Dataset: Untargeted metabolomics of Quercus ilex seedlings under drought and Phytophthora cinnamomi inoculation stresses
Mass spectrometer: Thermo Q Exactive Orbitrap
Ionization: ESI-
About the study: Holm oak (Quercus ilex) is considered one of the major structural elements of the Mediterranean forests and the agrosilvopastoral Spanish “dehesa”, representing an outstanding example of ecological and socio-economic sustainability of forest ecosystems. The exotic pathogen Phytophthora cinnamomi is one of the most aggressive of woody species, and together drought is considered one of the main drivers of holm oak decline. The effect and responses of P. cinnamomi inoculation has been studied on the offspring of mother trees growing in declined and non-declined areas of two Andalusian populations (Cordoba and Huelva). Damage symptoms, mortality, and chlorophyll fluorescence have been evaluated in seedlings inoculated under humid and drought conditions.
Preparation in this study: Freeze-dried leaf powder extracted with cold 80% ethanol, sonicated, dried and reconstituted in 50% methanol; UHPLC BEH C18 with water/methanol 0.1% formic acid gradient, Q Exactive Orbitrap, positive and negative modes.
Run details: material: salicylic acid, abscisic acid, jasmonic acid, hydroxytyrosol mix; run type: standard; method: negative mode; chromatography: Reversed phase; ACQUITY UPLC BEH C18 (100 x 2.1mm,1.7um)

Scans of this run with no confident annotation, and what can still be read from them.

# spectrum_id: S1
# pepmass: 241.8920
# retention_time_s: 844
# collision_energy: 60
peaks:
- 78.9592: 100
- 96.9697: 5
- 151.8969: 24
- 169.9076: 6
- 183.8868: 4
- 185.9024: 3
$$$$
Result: Likely inorganic or metal-containing ion. Confidence 0.80.

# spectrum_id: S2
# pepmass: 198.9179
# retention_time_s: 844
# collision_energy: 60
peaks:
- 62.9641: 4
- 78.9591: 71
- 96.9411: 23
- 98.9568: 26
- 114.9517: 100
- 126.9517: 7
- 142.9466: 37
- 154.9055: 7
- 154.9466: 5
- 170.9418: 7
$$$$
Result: Likely inorganic or metal-containing ion. Confidence 0.80. The spectrum may be mixed.

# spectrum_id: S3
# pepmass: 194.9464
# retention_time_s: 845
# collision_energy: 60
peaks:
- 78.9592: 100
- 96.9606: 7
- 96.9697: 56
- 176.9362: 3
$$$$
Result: Likely inorganic or metal-containing ion. Confidence 0.80.

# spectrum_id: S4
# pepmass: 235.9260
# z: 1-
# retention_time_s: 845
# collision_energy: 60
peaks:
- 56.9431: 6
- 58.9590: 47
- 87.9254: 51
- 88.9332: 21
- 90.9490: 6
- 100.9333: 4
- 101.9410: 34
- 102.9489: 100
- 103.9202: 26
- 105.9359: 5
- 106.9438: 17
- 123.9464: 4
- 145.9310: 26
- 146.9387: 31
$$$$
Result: Likely inorganic or metal-containing ion. Confidence 0.80.

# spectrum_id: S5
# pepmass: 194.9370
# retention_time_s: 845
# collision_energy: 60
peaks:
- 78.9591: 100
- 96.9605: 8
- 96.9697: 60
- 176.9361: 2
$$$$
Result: Likely inorganic or metal-containing ion. Confidence 0.80. The spectrum may be mixed.

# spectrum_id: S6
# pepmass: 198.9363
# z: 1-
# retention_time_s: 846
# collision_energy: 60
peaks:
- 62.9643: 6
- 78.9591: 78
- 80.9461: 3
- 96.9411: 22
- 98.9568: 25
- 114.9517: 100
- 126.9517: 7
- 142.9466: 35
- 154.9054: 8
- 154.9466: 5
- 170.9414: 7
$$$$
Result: Likely inorganic or metal-containing ion. Confidence 0.80.

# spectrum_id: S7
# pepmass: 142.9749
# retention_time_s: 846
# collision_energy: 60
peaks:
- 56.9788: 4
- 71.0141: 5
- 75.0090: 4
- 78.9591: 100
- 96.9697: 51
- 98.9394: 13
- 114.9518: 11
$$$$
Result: Best ion formula, uncertain: CH4O6P-. Confidence 0.87.
Assigned peaks: 78.9591: O3P- (loss of CH2O2 + H2O) | 96.9697: H2O4P- (loss of CH2O2)

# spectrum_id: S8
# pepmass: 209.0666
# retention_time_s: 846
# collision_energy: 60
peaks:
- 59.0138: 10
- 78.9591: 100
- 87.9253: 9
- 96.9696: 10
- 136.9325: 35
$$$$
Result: Likely inorganic or metal-containing ion. Confidence 0.80.

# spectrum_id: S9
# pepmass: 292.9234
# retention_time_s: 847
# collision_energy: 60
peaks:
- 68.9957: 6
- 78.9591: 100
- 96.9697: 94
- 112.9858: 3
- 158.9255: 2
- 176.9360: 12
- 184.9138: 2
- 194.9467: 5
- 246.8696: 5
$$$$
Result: Likely inorganic or metal-containing ion. Confidence 0.80.

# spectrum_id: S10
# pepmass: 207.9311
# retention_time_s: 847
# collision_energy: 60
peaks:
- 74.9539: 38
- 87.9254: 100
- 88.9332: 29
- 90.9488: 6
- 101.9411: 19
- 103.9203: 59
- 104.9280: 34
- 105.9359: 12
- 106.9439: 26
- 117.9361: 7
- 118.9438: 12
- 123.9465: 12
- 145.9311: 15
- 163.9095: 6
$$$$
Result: Likely inorganic or metal-containing ion. Confidence 0.80.

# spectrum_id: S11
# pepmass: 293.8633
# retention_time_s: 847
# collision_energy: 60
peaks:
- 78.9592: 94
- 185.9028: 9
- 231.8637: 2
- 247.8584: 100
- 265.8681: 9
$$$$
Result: Likely inorganic or metal-containing ion. Confidence 0.80.

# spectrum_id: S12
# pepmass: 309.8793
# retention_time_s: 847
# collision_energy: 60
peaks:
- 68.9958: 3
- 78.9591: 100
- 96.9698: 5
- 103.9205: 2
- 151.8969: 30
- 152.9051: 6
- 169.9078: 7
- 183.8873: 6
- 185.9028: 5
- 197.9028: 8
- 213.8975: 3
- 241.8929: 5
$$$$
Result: Likely inorganic or metal-containing ion. Confidence 0.80.

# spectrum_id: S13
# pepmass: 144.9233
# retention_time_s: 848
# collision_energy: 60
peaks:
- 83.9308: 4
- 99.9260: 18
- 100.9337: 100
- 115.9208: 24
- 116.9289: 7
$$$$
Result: Likely inorganic or metal-containing ion. Confidence 0.80.

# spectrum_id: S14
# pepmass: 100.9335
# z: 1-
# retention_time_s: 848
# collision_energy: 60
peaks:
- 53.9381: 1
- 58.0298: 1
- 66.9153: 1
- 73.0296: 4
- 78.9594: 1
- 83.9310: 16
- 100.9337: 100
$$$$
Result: Not annotated.

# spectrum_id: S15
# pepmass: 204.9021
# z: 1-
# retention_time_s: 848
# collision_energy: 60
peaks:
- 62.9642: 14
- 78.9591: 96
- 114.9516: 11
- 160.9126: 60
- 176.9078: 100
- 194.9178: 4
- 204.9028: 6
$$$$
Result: Likely inorganic or metal-containing ion. Confidence 0.80.
